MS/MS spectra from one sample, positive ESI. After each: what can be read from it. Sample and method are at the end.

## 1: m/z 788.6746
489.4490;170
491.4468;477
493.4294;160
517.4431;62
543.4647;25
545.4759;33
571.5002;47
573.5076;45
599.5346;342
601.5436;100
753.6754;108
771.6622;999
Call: Best ion formula, uncertain: C49H90NO6+. Retention 1529 s.

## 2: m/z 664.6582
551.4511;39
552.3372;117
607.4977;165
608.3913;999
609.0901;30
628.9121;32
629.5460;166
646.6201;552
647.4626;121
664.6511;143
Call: Ion formula C43H86NO3+; adduct and structure open. A better scan would help confirm this. Much of the strong signal is not assigned to this ion. Retention 1530 s.

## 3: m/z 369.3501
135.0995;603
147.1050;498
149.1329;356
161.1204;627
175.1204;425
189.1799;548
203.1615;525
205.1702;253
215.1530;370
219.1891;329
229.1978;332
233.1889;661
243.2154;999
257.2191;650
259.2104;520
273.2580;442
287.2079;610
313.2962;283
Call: Ion formula C27H45+; adduct and structure open. A better scan would help confirm this. Much of the strong signal is not assigned to this ion. Retention 1542 s.

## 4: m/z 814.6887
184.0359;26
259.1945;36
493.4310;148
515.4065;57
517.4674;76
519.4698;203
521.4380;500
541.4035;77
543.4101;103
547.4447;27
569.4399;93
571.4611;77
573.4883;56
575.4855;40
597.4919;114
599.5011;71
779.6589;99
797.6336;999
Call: Best ion formula, uncertain: C51H92NO6+. Much of the strong signal is not assigned to this ion. Retention 1547 s.

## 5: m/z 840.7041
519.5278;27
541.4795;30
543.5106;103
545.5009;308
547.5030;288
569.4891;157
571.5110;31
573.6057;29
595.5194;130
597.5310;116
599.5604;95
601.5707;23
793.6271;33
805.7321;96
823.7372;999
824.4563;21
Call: Ion formula C53H94NO6+; adduct and structure open. A better scan would help confirm this. Much of the strong signal is not assigned to this ion. Retention 1548 s.

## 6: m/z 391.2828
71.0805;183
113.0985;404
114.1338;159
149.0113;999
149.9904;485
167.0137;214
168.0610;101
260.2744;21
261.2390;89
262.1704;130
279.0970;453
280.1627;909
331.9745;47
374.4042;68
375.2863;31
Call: Ion formula C24H39O4+; adduct and structure open. A better scan would help confirm this. Much of the strong signal is not assigned to this ion. Retention 1549 s.

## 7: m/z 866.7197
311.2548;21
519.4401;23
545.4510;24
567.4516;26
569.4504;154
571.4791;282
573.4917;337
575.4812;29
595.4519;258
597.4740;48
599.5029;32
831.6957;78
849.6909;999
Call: Ion formula C55H96NO6+; adduct and structure open. A better scan would help confirm this. Retention 1554 s.

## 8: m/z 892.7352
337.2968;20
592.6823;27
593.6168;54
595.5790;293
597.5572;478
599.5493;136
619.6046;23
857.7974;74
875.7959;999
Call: Best ion formula, uncertain: C57H98NO6+. Retention 1557 s.

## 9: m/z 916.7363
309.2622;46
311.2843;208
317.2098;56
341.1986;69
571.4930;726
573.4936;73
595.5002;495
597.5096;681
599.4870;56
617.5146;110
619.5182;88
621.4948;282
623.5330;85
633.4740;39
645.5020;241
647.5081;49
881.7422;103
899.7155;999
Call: Best ion formula, uncertain: C59H98NO6+. Retention 1560 s.

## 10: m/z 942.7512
267.1477;34
269.1984;40
285.2087;33
287.2240;27
317.1847;39
337.2649;272
341.2039;29
595.4445;39
597.4804;713
599.5015;51 "C39H67O4+"
619.4984;34
621.4987;959
623.4901;999 "C40H65NO4+•"
625.4984;52 "C44H65O2+"
645.5035;242
647.4643;238 "C42H63O5+"
907.7618;87
925.7250;976 "C61H97O6+"
Call: Best ion formula, uncertain: C61H100NO6+. A better scan would help confirm this. Confidence 0.72. Retention 1561 s.

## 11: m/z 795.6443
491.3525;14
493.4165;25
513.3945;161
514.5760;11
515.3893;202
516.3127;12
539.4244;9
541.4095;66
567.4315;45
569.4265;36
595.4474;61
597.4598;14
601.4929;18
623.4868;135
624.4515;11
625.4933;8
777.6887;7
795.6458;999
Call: Best ion formula, uncertain: C49H88NaO6+. A better scan would help confirm this. Retention 1562 s.

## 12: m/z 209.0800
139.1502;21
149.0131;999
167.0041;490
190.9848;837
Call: Best ion formula, uncertain: C11H13O4+. A better scan would help confirm this. Much of the strong signal is not assigned to this ion. Retention 1567 s.

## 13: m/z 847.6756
545.5453;42
547.5392;89 "C35H72NaO2+"
565.5129;97 "C34H70NaO4+"
567.5275;612
568.5204;36
569.5138;999 "C35H69O5+"
570.5060;44
571.5018;29
591.5204;42
593.5038;460
594.5334;24
595.5236;77 "C35H72NaO5+"
597.5470;78
619.5402;739 "C41H72NaO2+"
620.5423;41
621.5555;126 "C41H74NaO2+"
623.6498;25
Call: Ion C53H92NaO6+, likely [M+Na]+ of C53H92O6; structure open. Class: Glycerolipids. A better scan would help confirm this. Confidence 0.91. Retention 1578 s.

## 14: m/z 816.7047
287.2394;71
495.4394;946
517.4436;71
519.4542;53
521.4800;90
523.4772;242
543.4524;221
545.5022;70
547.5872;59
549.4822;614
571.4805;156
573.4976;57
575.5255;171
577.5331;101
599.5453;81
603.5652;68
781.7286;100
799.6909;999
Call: Ion formula C51H94NO6+; adduct and structure open. Retention 1588 s.

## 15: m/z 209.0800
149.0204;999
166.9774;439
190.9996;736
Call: Best ion formula, uncertain: C11H13O4+. A better scan would help confirm this. Much of the strong signal is not assigned to this ion. Retention 1589 s.

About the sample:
Organism: Homo sapiens
Mass spectrometer: LTQ Velos ETD
Study design: Plasma lipidomics (LC-MS/MS) and metabolomics of patients with undiagnosed diseases and their family members, compared with a reference population of healthy individuals. Runs include blanks and NIST plasma and pooled QC samples across batches.
Sample: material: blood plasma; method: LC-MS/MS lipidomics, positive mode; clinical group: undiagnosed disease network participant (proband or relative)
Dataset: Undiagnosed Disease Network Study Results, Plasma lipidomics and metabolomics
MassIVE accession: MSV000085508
